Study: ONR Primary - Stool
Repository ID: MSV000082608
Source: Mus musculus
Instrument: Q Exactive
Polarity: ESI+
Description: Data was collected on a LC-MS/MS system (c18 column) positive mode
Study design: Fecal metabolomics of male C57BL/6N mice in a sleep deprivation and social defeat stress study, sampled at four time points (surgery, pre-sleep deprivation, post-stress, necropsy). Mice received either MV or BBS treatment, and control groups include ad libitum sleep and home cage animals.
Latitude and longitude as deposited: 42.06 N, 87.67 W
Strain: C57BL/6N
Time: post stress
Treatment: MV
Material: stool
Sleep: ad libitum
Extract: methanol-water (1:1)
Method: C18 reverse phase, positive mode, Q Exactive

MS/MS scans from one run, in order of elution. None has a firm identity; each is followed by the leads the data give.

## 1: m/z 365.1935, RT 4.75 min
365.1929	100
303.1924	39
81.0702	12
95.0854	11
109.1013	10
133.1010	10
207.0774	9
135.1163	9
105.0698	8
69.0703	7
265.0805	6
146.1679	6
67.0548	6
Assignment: Best ion formula, uncertain: C18H30NaO6+. The call may need more than this one scan. Confidence 0.67.
Annotated peaks: m/z 67.0548 C5H7+ | m/z 69.0703 C5H9+ | m/z 81.0702 C6H9+ | m/z 95.0854 C7H11+ | m/z 105.0698 C8H9+ | m/z 109.1013 C8H13+ | m/z 133.1010 C10H13+ | m/z 135.1163 C10H15+ | m/z 303.1924 C17H28NaO3+ (CH2O3 lost) | m/z 365.1929 C18H30NaO6+ (precursor)

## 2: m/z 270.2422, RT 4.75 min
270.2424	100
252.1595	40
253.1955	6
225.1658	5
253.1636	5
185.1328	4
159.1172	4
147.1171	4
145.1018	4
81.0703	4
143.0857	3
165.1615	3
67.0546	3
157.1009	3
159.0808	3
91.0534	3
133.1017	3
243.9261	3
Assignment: Small ions: 81.0703 C6H9+, 67.0546 C5H7+. No confident formula. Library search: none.

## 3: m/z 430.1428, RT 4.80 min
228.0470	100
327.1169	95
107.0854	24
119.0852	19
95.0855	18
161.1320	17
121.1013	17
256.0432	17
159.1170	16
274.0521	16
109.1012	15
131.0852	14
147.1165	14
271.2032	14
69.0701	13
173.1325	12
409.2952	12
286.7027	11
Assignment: Formula candidates: C21H24N3O5S+ (84% of fragment height). If right, neutral C21H23N3O5S, [M+H]+. Under C21H24N3O5S+: peaks explained: 327.1169 C18H19N2O2S+, 274.0521 C14H12NO3S+, 256.0432 C14H10NO2S+, 228.0470 C13H10NOS+, 173.1325 C13H17+, 161.1320 C12H17+, 159.1170 C12H15+, 147.1165 C11H15+, 131.0852 C10H11+, 121.1013 C9H13+, 119.0852 C9H11+, 109.1012 C8H13+, 107.0854 C8H11+, 95.0855 C7H11+, 69.0701 C5H9+. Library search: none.

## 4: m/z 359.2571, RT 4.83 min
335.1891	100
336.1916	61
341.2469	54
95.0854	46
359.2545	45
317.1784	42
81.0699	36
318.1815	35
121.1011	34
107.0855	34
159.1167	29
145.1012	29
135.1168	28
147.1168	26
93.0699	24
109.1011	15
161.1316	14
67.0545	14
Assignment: The ion is C23H35O3+. Confidence 0.99.
Chance of each structure for C23H34O3 [M+H]+: CC12CCC(O)CC1CCC1C2CCC23CC4COC4C(=O)C2CCC13, p=8% | CC12CCC(O)CC1CCC1C2CCC2(C)C(C3=CC(=O)OC3)CCC12, p=6% | C=C1CC2(CCC3(C)C(CCC4C5CCC(O)C5(C)CCC43)C2)OC1=O, p=3% | not listed, p=83%
Annotated peaks: m/z 67.0545 C5H7+ | m/z 81.0699 C6H9+ | m/z 93.0699 C7H9+ | m/z 95.0854 C7H11+ | m/z 107.0855 C8H11+ | m/z 109.1011 C8H13+ | m/z 121.1011 C9H13+ | m/z 135.1168 C10H15+ | m/z 145.1012 C11H13+ | m/z 147.1168 C11H15+ | m/z 159.1167 C12H15+ | m/z 161.1316 C12H17+ | m/z 341.2469 C23H33O2+ (H2O lost) | m/z 359.2545 C23H35O3+ (precursor)

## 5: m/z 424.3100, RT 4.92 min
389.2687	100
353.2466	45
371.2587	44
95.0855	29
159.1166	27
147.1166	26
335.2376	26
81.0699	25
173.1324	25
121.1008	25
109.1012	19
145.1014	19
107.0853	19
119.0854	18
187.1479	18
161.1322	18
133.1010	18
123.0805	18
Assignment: Small ions: 173.1324 C13H17+, 161.1322 C12H17+, 159.1166 C12H15+, 147.1166 C11H15+, 145.1014 C11H13+, 133.1010 C10H13+, 123.0805 C8H11O+, 121.1008 C9H13+, 119.0854 C9H11+, 109.1012 C8H13+, 107.0853 C8H11+, 95.0855 C7H11+, 81.0699 C6H9+. No confident formula. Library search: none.

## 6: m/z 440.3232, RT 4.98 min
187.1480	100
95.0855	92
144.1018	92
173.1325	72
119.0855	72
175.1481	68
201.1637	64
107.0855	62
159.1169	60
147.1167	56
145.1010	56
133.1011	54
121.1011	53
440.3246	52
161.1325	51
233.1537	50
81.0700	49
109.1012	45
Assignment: The ion is C29H43O3+. The selected precursor is its M+1 isotope peak. Confidence 0.96.

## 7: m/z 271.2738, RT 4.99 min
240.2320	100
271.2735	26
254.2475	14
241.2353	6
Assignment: Precursor loses NH3 to 254.2475, CH5N to 240.2320. Formula candidates: C16H35N2O+ (49% of fragment height). If right, neutral C16H34N2O, [M+H]+. Under C16H35N2O+: fragments: 254.2475 C16H32NO+, 240.2320 C15H30NO+. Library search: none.

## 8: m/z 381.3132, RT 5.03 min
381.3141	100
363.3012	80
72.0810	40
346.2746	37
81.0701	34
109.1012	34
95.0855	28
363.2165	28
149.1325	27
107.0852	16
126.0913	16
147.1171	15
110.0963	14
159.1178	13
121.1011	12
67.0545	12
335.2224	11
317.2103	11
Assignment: Small ions: 149.1325 C11H17+, 147.1171 C11H15+, 126.0913 C7H12NO+, 121.1011 C9H13+, 110.0963 C7H12N+, 109.1012 C8H13+, 107.0852 C8H11+, 95.0855 C7H11+, 81.0701 C6H9+, 72.0810 C4H10N+, 67.0545 C5H7+. No confident formula. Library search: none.

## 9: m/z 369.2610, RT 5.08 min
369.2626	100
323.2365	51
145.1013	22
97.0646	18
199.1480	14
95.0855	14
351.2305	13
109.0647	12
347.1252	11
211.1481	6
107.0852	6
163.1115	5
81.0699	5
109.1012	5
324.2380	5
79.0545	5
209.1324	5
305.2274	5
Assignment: Small ions: 163.1115 C11H15O+, 145.1013 C11H13+, 109.1012 C8H13+, 109.0647 C7H9O+, 107.0852 C8H11+, 97.0646 C6H9O+, 95.0855 C7H11+, 81.0699 C6H9+, 79.0545 C6H7+. No confident formula. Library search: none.

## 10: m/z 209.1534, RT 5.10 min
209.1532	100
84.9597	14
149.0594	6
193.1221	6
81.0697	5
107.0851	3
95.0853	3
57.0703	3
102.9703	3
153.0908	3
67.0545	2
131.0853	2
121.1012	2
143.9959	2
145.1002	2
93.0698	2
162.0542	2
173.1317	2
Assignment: Best ion formula, uncertain: C13H21O2+. Confidence 0.82.
Chance of each structure for C13H20O2 [M+H]+: Carvyl propionate, C=C(C)C1CC=C(C)C(OC(=O)CC)C1, p=8% | CC1CC=C2C(C)(C)CC(=O)CC2(C)O1, p=5% | not listed, p=87%
Annotated peaks: m/z 57.0703 C4H9+ | m/z 67.0545 C5H7+ | m/z 81.0697 C6H9+ | m/z 93.0698 C7H9+ | m/z 95.0853 C7H11+ | m/z 107.0851 C8H11+ | m/z 121.1012 C9H13+ (C4H8O2 lost) | m/z 131.0853 C10H11+ (C3H10O2 lost) | m/z 145.1002 C11H13+ (C2H8O2 lost) | m/z 153.0908 C9H13O2+ (C4H8 lost) | m/z 173.1317 C13H17+ (2 H2O lost) | m/z 193.1221 C12H17O2+ (CH4 lost) | m/z 209.1532 C13H21O2+ (precursor)

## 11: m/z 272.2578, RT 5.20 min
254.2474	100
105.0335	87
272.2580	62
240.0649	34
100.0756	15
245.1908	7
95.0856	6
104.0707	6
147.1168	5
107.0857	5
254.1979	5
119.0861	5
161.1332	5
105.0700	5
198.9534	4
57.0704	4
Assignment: Likely formula C16H33NO2 ([M+H]+, ion C16H34NO2+).

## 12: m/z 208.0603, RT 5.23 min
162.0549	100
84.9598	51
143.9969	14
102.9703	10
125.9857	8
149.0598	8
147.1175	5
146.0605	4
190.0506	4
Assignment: Likely formula C10H9NO4 ([M+H]+, ion C10H10NO4+). Confidence 0.85.
Annotated peaks: m/z 146.0605 C9H8NO+ (CH2O3 lost) | m/z 149.0598 C9H9O2+ (CHNO2 lost) | m/z 162.0549 C9H8NO2+ (CH2O2 lost) | m/z 190.0506 C10H8NO3+ (H2O lost)

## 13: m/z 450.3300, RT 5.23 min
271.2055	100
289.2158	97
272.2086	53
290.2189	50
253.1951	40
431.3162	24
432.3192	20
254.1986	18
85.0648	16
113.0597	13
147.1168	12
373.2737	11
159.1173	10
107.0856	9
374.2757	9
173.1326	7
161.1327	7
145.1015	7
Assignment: Precursor loses H2O to 432.3192. Small ions: 173.1326 C13H17+, 161.1327 C12H17+, 159.1173 C12H15+, 147.1168 C11H15+, 145.1015 C11H13+, 113.0597 C6H9O2+, 107.0856 C8H11+, 85.0648 C5H9O+. Formula candidates: C25H44N3O4+ (79% of fragment height). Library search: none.

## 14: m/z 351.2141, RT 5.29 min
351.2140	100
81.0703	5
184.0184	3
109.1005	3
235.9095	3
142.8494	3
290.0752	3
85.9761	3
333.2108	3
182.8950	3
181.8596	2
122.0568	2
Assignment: Best ion formula, uncertain: C18H32NaO5+. The call may need more than this one scan.

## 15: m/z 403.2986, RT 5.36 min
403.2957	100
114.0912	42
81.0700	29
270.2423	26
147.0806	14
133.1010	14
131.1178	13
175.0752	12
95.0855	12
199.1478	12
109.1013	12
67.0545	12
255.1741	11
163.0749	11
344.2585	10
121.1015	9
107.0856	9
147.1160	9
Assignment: Small ions: 133.1010 C10H13+, 131.1178 C6H15N2O+, 121.1015 C9H13+, 114.0912 C6H12NO+, 109.1013 C8H13+, 107.0856 C8H11+, 95.0855 C7H11+, 81.0700 C6H9+, 67.0545 C5H7+. Formula candidates: C21H43N2O3S+ (83% of fragment height). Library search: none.

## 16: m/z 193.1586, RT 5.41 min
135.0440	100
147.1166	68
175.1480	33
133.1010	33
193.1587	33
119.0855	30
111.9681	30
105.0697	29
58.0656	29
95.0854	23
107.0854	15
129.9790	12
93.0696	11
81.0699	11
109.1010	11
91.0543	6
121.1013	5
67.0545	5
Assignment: Likely formula C13H20O ([M+H]+, ion C13H21O+). Confidence 0.78.
Annotated peaks: m/z 67.0545 C5H7+ | m/z 81.0699 C6H9+ | m/z 91.0543 C7H7+ | m/z 93.0696 C7H9+ | m/z 95.0854 C7H11+ (C6H10O lost) | m/z 105.0697 C8H9+ (C5H12O lost) | m/z 107.0854 C8H11+ (C5H10O lost) | m/z 109.1010 C8H13+ (C5H8O lost) | m/z 119.0855 C9H11+ (C4H10O lost) | m/z 121.1013 C9H13+ (C4H8O lost) | m/z 133.1010 C10H13+ (C3H8O lost) | m/z 147.1166 C11H15+ (C2H6O lost) | m/z 175.1480 C13H19+ (H2O lost) | m/z 193.1587 C13H21O+ (precursor)

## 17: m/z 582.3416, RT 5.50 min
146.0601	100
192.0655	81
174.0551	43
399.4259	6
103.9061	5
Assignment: Best ion formula, uncertain: C34H48NO7+. Confidence 0.51.
Annotated peaks: m/z 146.0601 C9H8NO+ | m/z 174.0551 C10H8NO2+ | m/z 192.0655 C10H10NO3+

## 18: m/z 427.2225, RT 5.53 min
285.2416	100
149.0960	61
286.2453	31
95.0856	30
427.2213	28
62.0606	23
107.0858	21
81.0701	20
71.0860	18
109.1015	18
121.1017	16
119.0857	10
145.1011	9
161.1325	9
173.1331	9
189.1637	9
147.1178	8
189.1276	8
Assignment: Small ions: 173.1331 C13H17+, 161.1325 C12H17+, 149.0960 C10H13O+, 145.1011 C11H13+, 121.1017 C9H13+, 119.0857 C9H11+, 109.1015 C8H13+, 107.0858 C8H11+, 95.0856 C7H11+, 81.0701 C6H9+, 71.0860 C5H11+, 62.0606 C2H8NO+. No confident formula. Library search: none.

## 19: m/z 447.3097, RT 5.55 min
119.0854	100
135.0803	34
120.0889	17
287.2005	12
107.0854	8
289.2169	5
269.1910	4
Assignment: The ion is C27H43O5+. A better scan would help confirm this. Confidence 0.96.
Annotated peaks: m/z 107.0854 C8H11+ | m/z 119.0854 C9H11+ | m/z 135.0803 C9H11O+ | m/z 269.1910 C19H25O+ | m/z 287.2005 C19H27O2+ | m/z 289.2169 C19H29O2+

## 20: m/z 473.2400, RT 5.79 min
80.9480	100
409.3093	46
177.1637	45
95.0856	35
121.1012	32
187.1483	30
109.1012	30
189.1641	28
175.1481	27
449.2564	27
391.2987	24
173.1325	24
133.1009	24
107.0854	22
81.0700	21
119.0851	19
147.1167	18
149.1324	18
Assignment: Small ions: 173.1325 C13H17+, 149.1324 C11H17+, 147.1167 C11H15+, 133.1009 C10H13+, 121.1012 C9H13+, 119.0851 C9H11+, 109.1012 C8H13+, 107.0854 C8H11+, 95.0856 C7H11+, 81.0700 C6H9+. No confident formula. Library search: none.

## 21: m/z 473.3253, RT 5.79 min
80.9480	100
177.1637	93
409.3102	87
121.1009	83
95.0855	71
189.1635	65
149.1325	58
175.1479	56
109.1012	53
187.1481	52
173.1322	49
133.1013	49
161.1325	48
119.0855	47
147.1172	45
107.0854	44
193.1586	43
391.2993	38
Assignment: Likely formula C29H44O5 ([M+H]+, ion C29H45O5+). Likely class: Prenol lipids. Confidence 0.96.
Annotated peaks: m/z 95.0855 C7H11+ | m/z 107.0854 C8H11+ | m/z 109.1012 C8H13+ | m/z 119.0855 C9H11+ | m/z 121.1009 C9H13+ | m/z 133.1013 C10H13+ | m/z 147.1172 C11H15+ | m/z 149.1325 C11H17+ | m/z 161.1325 C12H17+ | m/z 173.1322 C13H17+ | m/z 175.1479 C13H19+ | m/z 177.1637 C13H21+ | m/z 187.1481 C14H19+ | m/z 189.1635 C14H21+ | m/z 193.1586 C13H21O+ | m/z 391.2993 C28H39O+ (CH6O4 lost) | m/z 409.3102 C28H41O2+ (CH2O2 + H2O lost)

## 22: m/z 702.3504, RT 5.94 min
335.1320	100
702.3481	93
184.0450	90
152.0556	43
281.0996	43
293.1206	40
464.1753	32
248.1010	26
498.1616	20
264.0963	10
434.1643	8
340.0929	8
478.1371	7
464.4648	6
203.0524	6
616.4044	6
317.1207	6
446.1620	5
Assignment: Likely formula C33H53N5O8S ([M+Na]+, ion C33H53N5NaO8S+). Confidence 0.74.
Annotated peaks: m/z 184.0450 C4H10NO7+ | m/z 248.1010 C10H15N3NaO3+ | m/z 264.0963 C10H15N3NaO4+ | m/z 702.3481 C33H53N5NaO8S+ (precursor)

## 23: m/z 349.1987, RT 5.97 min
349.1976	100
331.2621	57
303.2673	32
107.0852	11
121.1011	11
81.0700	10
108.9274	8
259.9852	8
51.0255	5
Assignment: Best ion formula, uncertain: C18H30NaO5+. May be an in-source fragment.

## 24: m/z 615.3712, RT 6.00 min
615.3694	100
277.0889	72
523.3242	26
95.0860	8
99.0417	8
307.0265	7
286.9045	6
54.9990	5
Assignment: Best ion formula, uncertain: C31H52N4NaO7+. Another ion of the same compound would help confirm this. Confidence 0.54.
Annotated peaks: m/z 95.0860 C7H11+ | m/z 99.0417 C3H8NaO2+ | m/z 523.3242 C28H44N4NaO4+ (C3H8O3 lost) | m/z 615.3694 C31H52N4NaO7+ (precursor)

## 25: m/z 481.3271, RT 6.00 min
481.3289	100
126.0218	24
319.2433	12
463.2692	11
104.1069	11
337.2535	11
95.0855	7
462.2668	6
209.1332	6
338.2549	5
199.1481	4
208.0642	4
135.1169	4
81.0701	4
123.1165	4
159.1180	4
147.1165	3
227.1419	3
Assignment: Small ions: 147.1165 C11H15+, 135.1169 C10H15+, 123.1165 C9H15+, 104.1069 C5H14NO+, 95.0855 C7H11+, 81.0701 C6H9+. Possible markers: 104.1069 (choline). No confident formula. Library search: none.
